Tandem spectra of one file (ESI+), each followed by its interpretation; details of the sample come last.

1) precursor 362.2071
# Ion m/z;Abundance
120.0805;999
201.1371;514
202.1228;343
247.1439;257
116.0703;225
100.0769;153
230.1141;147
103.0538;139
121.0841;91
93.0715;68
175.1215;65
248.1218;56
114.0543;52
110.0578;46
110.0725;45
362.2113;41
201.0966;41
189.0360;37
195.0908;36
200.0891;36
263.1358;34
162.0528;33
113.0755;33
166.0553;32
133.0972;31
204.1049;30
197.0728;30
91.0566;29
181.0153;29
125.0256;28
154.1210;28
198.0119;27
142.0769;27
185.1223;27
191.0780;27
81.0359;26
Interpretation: Tentatively Val-Phe-Pro, CC(C)C(N)C(=O)NC(Cc1ccccc1)C(=O)N1CCCC1C(=O)O or a related isomer (C19H27N3O4, [M+H]+). Class: Carboxylic acids and derivatives. (p = 0.52). RT = 3.4 min.
Possible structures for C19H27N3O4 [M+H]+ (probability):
  Val-Phe-Pro, CC(C)C(N)C(=O)NC(Cc1ccccc1)C(=O)N1CCCC1C(=O)O: 0.07
  Phe-Val-Pro, CC(C)C(NC(=O)C(N)Cc1ccccc1)C(=O)N1CCCC1C(=O)O: 0.05
  something else: 0.88
Peak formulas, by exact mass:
  103.0538 C8H7+
  114.0543 C5H8NO2+
  116.0703 C5H10NO2+
  120.0805 C8H10N+
  202.1228 C13H16NO+
  230.1141 C9H16N3O4+
  247.1439 C14H19N2O2+
  362.2113 precursor

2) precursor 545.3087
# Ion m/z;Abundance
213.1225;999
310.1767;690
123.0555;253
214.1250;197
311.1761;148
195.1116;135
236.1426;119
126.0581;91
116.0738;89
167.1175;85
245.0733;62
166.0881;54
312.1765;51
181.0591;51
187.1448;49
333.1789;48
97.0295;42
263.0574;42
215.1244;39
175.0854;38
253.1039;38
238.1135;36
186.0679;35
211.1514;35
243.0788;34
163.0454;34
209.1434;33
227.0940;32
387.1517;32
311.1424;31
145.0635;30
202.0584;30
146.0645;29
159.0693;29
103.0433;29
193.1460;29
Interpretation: C27H41N6O6+; most likely C27H40N6O6 as [M+H]+. No structure assigned. (p = 0.75). RT = 3.2 min.
Peak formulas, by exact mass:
  97.0295 C5H5O2+
  123.0555 C6H7N2O+
  167.1175 C9H15N2O+
  187.1448 C9H19N2O2+
  195.1116 C8H13N5O+•
  236.1426 C17H18N+
  310.1767 C15H24N3O4+
  311.1761 C19H23N2O2+

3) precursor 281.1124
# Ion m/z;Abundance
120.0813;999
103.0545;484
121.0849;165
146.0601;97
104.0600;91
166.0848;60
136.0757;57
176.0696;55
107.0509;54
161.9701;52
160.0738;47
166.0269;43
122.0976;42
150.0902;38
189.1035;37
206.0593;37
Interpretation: [M+H]+ of C13H16N2O5; best candidate, uncertain: beta-aspartyl-phenylalanine, NC(CC(=O)NC(Cc1ccccc1)C(=O)O)C(=O)O. (p = 0.51). RT = 2.4 min.
Possible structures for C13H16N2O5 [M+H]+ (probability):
  beta-aspartyl-phenylalanine, NC(CC(=O)NC(Cc1ccccc1)C(=O)O)C(=O)O: 0.51
  Asp-Phe, NC(CC(=O)O)C(=O)NC(Cc1ccccc1)C(=O)O: 0.06
  something else: 0.43
Peak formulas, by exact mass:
  103.0545 C8H7+
  120.0813 C8H10N+
  136.0757 C8H10NO+
  146.0601 C9H8NO+

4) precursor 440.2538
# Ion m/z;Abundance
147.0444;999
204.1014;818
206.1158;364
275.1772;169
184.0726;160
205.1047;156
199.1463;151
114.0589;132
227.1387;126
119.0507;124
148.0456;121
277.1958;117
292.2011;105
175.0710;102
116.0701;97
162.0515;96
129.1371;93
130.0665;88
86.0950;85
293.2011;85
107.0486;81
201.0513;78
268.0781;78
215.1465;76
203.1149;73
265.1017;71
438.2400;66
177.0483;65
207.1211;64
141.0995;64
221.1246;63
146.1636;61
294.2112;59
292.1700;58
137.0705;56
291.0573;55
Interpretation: Ion formula probably C25H34N3O4+. (p = 0.61). RT = 3.6 min.
Peak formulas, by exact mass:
  107.0486 C7H7O+
  116.0701 C5H10NO2+
  137.0705 C7H9N2O+
  147.0444 C9H7O2+
  162.0515 C4H8N3O4+
  175.0710 C6H11N2O4+
  184.0726 C7H10N3O3+
  204.1014 C12H14NO2+
  227.1387 C11H19N2O3+
  277.1958 C21H25+
  292.1700 C20H22NO+
  292.2011 C16H26N3O2+
  293.2011 C20H25N2+

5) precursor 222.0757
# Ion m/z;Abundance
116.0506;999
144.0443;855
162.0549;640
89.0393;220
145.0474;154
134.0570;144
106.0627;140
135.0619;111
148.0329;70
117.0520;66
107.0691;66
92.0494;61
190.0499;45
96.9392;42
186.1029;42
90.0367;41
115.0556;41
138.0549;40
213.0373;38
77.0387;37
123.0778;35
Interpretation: C11H12NO4+; most likely C11H11NO4 as [M+H]+. No structure assigned. Class: Indoles and derivatives. (p = 0.96). RT = 3.5 min.
Possible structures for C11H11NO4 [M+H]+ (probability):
  3,5-dihydroxy-3-(2-oxopropyl)-1H-indol-2-one, CC(=O)CC1(O)C(=O)Nc2ccc(O)cc21: 0.22
  Methyl 5-hydroxyoxindole-3-acetate, COC(=O)CC1C(=O)Nc2ccc(O)cc21: 0.16
  (7-hydroxy-2-oxo-3,4-dihydro-1H-quinolin-3-yl) acetate, CC(=O)OC1Cc2ccc(O)cc2NC1=O: 0.03
  something else: 0.59
Peak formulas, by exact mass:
  89.0393 C7H5+
  92.0494 C6H6N+
  138.0549 C7H8NO2+
  144.0443 C9H6NO+
  162.0549 C9H8NO2+
  190.0499 C10H8NO3+

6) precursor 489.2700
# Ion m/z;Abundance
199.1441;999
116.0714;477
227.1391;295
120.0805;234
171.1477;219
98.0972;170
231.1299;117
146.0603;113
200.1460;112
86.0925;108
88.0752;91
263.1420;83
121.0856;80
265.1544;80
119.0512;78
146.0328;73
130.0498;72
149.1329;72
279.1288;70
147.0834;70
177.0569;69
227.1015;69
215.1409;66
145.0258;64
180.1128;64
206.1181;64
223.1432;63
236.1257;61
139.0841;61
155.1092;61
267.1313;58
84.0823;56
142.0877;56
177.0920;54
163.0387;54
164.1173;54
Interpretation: Ion formula probably C25H37N4O6+. (p = 0.52). RT = 3.6 min.
Possible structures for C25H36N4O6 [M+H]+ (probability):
  CCC(C)C(NC(C)=O)C(=O)NC(C)C(=O)NC(Cc1ccccc1)C(=O)N1CCCC1C(=O)O (in silico): 0.10
  something else: 0.90
Peak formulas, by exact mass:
  88.0752 C4H10NO+
  98.0972 C6H12N+
  116.0714 C5H10NO2+
  120.0805 C8H10N+
  130.0498 C5H8NO3+
  146.0603 C9H8NO+
  149.1329 C11H17+
  163.0387 C9H7O3+
  164.1173 C9H14N3+
  177.0920 C11H13O2+
  180.1128 C9H14N3O+
  199.1441 C10H19N2O2+
  206.1181 C12H16NO2+
  223.1432 C12H19N2O2+
  227.1391 C11H19N2O3+
  265.1544 C14H21N2O3+
  267.1313 C8H19N4O6+

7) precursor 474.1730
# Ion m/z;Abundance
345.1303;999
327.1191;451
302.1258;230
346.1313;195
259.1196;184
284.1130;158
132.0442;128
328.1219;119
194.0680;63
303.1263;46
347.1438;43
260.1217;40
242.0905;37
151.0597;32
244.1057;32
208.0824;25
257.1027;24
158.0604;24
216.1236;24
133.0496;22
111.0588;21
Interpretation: [M+H]+ of C20H23N7O7, probably Folinic acid, Nc1nc(=O)c2c([nH]1)NCC(CNc1ccc(C(=O)NC(CCC(=O)O)C(=O)O)cc1)N2C=O. Class: Carboxylic acids and derivatives. (p = 0.75). RT = 2.6 min.
Possible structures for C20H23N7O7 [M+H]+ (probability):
  Folinic acid, Nc1nc(=O)c2c([nH]1)NCC(CNc1ccc(C(=O)NC(CCC(=O)O)C(=O)O)cc1)N2C=O: 0.75
  CN1C(=O)c2nc(N)nc(=O)n2CC1CNc1ccc(C(=O)NC(CCC(=O)O)C(=O)O)cc1: 0.05
  10-Formyltetrahydrofolate, Nc1nc2c(c(=O)[nH]1)NC(CN(C=O)c1ccc(C(=O)NC(CCC(=O)O)C(=O)O)cc1)CN2: 0.03
  something else: 0.17
Peak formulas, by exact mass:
  132.0442 C8H6NO+
  194.0680 C7H8N5O2+ (*C1CNc2[nH]c(N)nc(=O)c2N1C=O)
  259.1196 C13H15N4O2+
  284.1130 C13H18NO6+
  302.1258 C14H16N5O3+
  345.1303 C15H17N6O4+

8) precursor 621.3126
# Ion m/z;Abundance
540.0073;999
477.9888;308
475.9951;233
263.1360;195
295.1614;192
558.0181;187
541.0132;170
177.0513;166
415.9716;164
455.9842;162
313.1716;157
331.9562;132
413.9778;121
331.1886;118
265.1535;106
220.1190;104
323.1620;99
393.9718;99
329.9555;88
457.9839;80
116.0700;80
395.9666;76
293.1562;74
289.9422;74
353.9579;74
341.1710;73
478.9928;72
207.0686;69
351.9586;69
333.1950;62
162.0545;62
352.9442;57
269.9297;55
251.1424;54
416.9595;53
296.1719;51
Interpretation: Ion formula probably C30H45N4O10+. Another ion of the same compound would help confirm this. Some main peaks are unassigned, so the spectrum may be mixed. RT = 3.7 min

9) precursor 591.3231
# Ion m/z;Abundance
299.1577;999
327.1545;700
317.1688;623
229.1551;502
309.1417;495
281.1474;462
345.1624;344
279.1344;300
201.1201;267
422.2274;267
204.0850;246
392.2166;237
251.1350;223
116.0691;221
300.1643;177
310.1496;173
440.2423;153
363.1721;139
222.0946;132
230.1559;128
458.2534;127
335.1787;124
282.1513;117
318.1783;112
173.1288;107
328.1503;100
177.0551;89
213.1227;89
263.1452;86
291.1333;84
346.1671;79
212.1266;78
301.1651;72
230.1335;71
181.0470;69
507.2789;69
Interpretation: C26H47N4O11+; most likely C26H46N4O11 as [M+H]+. No structure assigned. (p = 0.74). RT = 3.5 min.
Peak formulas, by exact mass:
  173.1288 C8H17N2O2+
  177.0551 C10H9O3+
  213.1227 C10H17N2O3+
  229.1551 C11H21N2O3+
  251.1350 C8H19N4O5+
  279.1344 C14H19N2O4+
  291.1333 C15H19N2O4+
  309.1417 C10H21N4O7+
  310.1496 C12H24NO8+
  327.1545 C15H23N2O6+
  328.1503 C14H22N3O6+
  345.1624 C10H25N4O9+
  363.1721 C10H27N4O10+
  458.2534 C24H34N4O5+•

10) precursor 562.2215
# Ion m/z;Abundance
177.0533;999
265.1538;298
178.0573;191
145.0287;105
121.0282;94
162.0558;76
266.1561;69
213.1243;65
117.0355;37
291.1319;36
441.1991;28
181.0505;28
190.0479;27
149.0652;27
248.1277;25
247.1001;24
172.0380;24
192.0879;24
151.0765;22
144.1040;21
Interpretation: Ion formula probably C27H36N3O8S+. (p = 0.84). RT = 3.6 min.
Peak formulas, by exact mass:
  121.0282 C7H5O2+
  145.0287 C9H5O2+
  162.0558 C9H8NO2+
  177.0533 C8H7N3O2+•
  213.1243 C10H17N2O3+
  265.1538 C14H21N2O3+

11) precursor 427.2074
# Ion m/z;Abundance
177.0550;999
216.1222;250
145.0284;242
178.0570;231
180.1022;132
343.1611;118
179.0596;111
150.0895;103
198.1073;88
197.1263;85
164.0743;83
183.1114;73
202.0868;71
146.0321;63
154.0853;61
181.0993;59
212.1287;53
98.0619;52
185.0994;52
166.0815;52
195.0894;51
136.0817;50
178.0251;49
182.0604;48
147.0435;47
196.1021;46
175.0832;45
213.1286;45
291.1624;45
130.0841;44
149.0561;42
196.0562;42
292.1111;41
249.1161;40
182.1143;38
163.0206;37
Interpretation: C20H31N2O8+; most likely C20H30N2O8 as [M+H]+. No structure assigned. This scan alone may not settle the call. (p = 0.86). RT = 2.9 min.
Possible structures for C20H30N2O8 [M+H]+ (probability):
  COc1cc(C=CC(=O)NCCCCNCC(=O)C(O)C(O)C(O)CO)ccc1O (in silico): 0.17
  something else: 0.83
Peak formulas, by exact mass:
  145.0284 C9H5O2+
  147.0435 C9H7O2+
  149.0561 C4H9N2O4+
  177.0550 C10H9O3+
  180.1022 C10H14NO2+
  182.0604 C12H8NO+
  202.0868 C12H12NO2+
  212.1287 C11H18NO3+
  216.1222 C10H18NO4+

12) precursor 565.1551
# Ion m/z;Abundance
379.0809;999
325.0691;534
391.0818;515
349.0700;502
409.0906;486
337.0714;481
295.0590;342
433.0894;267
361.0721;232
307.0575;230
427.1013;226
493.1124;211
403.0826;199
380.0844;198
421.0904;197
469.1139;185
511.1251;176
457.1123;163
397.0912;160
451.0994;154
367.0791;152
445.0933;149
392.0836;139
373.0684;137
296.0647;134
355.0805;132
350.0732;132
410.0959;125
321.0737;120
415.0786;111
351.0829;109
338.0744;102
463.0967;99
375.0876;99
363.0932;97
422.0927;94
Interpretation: Composition C26H29O14+; not identified further. RT = 3.4 min

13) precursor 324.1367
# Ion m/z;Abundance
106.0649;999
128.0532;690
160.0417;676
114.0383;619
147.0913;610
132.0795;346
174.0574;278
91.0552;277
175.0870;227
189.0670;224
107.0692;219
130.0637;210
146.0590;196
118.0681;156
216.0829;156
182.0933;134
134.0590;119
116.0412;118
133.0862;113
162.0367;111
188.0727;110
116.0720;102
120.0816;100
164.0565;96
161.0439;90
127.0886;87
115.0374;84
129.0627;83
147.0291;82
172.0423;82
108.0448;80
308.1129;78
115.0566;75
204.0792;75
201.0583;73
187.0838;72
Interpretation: Low-mass fragments fit 147.0913 C9H11N2+, 133.0862 C6H13O3+, 108.0448 C6H6NO+, 106.0649 C7H8N+. No formula scored well. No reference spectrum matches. RT = 2.6 min

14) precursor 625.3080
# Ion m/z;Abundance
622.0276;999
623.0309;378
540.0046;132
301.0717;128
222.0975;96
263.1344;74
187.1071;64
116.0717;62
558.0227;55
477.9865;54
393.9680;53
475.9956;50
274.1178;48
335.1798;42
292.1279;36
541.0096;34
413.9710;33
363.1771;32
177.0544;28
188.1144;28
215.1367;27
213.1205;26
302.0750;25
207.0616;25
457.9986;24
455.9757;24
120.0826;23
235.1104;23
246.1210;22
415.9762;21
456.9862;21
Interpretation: C29H45N4O11+; most likely C29H44N4O11 as [M+H]+. No structure assigned. Some main peaks are unassigned, so the spectrum may be mixed. RT = 3.7 min

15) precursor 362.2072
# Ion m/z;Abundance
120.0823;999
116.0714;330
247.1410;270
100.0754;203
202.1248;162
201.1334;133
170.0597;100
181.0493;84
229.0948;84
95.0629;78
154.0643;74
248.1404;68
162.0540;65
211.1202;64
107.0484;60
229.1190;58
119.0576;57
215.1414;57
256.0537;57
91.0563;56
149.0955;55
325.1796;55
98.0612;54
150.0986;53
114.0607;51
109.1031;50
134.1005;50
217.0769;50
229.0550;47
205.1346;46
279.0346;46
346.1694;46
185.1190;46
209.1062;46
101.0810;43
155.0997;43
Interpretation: Ion formula probably C19H28N3O4+. Some main peaks are unassigned, so the spectrum may be mixed. RT = 3.5 min

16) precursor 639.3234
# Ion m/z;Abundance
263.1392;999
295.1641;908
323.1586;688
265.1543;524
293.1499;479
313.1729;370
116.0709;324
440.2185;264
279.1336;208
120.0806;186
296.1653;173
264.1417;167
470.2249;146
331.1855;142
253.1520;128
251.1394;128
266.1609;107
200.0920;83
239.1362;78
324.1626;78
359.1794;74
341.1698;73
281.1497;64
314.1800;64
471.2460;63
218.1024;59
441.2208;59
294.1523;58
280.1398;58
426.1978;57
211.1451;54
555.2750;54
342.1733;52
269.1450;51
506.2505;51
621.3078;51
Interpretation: Ion formula probably C30H47N4O11+. (p = 0.64). RT = 3.5 min.
Possible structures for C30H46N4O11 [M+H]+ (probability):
  CC(C)CC(NC(=O)C(NCC(=O)C(O)C(O)C(O)CO)C(C)O)C(=O)NC(Cc1ccccc1)C(=O)N1CCCC1C(=O)O (in silico): 0.14
  something else: 0.86
Peak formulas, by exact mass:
  116.0709 C5H10NO2+
  120.0806 C8H10N+
  200.0920 C9H14NO4+
  211.1451 C11H19N2O2+
  218.1024 C9H16NO5+
  251.1394 C13H19N2O3+
  263.1392 C14H19N2O3+
  265.1543 C14H21N2O3+
  266.1609 C11H24NO6+
  269.1450 C8H21N4O6+
  279.1336 C14H19N2O4+
  281.1497 C14H21N2O4+
  293.1499 C15H21N2O4+
  295.1641 C15H23N2O4+
  313.1729 C10H25N4O7+
  331.1855 C15H27N2O6+
  341.1698 C16H25N2O6+
  426.1978 C17H32NO11+
  440.2185 C26H32O6+•
  470.2249 C22H34N2O9+•
  471.2460 C21H35N4O8+
  506.2505 C25H36N3O8+

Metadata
Sample origin: Mus musculus
Acquired on: maXis
Preparation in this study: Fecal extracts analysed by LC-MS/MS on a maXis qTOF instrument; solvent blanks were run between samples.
Sample metadata: method: maXis qTOF, LC-MS/MS; time: 24 hours; material: feces; treatment: antibiotics (ampicillin, vancomycin, neomycin, metronidazole) and bile acid gavage
Data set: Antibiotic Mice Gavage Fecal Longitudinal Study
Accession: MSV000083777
